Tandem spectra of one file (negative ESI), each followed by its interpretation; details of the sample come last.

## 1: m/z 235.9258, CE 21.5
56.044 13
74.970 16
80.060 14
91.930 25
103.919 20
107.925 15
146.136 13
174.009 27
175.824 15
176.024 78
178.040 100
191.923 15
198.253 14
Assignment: Reads as inorganic or metal-containing ion. A better scan would help confirm this. The spectrum may be mixed. Retention 13.5 min.

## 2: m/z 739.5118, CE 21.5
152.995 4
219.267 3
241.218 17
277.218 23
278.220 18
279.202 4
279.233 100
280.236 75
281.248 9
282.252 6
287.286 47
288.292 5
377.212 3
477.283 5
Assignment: Lipid PE 36:4 (C41H74NO8P, [M-H]-); chains and positions are not fixed. What was isolated is the M+1 isotope of that ion. Retention 13.5 min.

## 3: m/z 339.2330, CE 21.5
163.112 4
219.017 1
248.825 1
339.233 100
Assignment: Best ion formula, uncertain: C23H31O2-. Retention 13.5 min.

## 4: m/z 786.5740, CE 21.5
59.012 6
69.007 3
71.012 7
89.023 13
101.023 4
113.023 3
119.034 11
179.055 6
560.505 14 C36H66NO3-
578.512 8
699.487 5
740.568 100 C42H78NO9- (CH2O2 lost)
Assignment: The ion is C43H80NO11-. Likely class: Sphingolipids. A better scan would help confirm this. Retention 13.5 min.

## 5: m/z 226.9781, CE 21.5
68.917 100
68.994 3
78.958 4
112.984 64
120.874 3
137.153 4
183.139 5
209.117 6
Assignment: Reads as inorganic or metal-containing ion. Retention 13.5 min.

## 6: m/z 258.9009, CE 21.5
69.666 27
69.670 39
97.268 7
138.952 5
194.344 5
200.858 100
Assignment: Reads as inorganic or metal-containing ion. A better scan would help confirm this. Retention 13.4 min.

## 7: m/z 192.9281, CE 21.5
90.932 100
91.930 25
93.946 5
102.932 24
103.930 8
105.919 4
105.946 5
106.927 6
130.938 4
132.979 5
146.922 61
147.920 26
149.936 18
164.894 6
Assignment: Reads as inorganic or metal-containing ion. Retention 13.5 min.

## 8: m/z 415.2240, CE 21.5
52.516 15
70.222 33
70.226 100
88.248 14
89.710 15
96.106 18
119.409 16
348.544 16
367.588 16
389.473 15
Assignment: Best ion formula, uncertain: C23H31N2O5-. A better scan would help confirm this. Much of the strong signal is not assigned to this ion. Retention 13.4 min.

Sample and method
Sample origin: Solanum lycopersicum
Mass spectrometer: Thermo Q Exactive Plus Orbitrap
Study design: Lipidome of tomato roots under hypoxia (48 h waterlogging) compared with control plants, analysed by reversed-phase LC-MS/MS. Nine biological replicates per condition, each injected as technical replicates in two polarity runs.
Run details: method: C30 reversed phase, negative mode; extract: isopropanol/chloroform/methanol lipid extraction; treatment: control (no waterlogging); material: roots; strain: Moneymaker
Data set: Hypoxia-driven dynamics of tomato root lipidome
